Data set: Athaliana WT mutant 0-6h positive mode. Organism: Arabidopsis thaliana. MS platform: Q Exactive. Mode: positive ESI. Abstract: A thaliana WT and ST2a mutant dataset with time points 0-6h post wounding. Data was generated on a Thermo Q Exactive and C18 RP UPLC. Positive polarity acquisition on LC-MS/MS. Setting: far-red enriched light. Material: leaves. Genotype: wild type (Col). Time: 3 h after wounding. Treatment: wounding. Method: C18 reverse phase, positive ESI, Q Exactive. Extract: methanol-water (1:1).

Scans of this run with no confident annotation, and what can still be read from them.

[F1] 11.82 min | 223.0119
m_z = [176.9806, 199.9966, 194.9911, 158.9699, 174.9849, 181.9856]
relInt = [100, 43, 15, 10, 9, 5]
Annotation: Likely metal adduct ion.

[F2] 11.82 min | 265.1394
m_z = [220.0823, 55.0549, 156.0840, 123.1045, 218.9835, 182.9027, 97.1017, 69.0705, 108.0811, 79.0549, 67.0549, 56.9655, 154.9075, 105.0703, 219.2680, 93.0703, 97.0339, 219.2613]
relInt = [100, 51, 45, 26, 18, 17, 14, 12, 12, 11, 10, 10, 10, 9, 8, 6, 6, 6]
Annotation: Precursor loses C2H7N to 220.0823. Low-mass fragments fit 97.1017 C7H13+, 79.0549 C6H7+, 69.0705 C5H9+, 67.0549 C5H7+, 55.0549 C4H7+. Candidate ion formulas, none certain: C11H25N2OS2+ (66% of fragment height). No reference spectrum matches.

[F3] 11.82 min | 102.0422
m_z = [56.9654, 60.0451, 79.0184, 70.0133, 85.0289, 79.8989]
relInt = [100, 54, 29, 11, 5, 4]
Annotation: Low-mass fragments fit 60.0451 C2H6NO+. Formula: undetermined. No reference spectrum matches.

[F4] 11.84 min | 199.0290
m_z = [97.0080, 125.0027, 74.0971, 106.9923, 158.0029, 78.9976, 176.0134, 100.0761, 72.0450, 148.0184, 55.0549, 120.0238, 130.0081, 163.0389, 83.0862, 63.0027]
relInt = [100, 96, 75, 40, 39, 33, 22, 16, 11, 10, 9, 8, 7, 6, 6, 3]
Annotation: Low-mass fragments fit 72.0450 C3H6NO+, 55.0549 C4H7+. Formula: undetermined. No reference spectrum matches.

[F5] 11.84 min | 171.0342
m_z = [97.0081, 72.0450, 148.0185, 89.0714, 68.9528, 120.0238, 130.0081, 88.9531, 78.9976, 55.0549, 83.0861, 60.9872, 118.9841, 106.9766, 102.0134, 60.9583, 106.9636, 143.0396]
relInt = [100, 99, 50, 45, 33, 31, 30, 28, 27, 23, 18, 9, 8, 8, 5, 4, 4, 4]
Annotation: Low-mass fragments fit 55.0549 C4H7+. Formula: undetermined. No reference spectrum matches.

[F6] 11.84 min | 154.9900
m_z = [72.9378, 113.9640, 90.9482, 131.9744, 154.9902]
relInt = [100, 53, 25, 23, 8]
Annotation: Likely inorganic or metal-containing ion.

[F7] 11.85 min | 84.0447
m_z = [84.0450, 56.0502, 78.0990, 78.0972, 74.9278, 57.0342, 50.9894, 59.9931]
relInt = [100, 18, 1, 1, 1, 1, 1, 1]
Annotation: C4H6NO+; most likely C4H5NO as [M+H]+. No structure assigned.
Peak formulas, by exact mass: 56.0502 C3H6N+ loss of CO; 57.0342 C3H5O+ loss of HCN; 84.0450 precursor

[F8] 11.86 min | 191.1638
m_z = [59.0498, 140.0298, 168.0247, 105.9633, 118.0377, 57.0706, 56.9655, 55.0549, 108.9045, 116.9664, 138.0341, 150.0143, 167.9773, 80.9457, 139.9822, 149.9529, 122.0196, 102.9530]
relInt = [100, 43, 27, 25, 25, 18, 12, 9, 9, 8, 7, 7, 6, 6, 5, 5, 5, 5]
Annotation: C10H23O3+; most likely C10H22O3 as [M+H]+. No structure assigned. Some main peaks are unassigned, so the spectrum may be mixed.
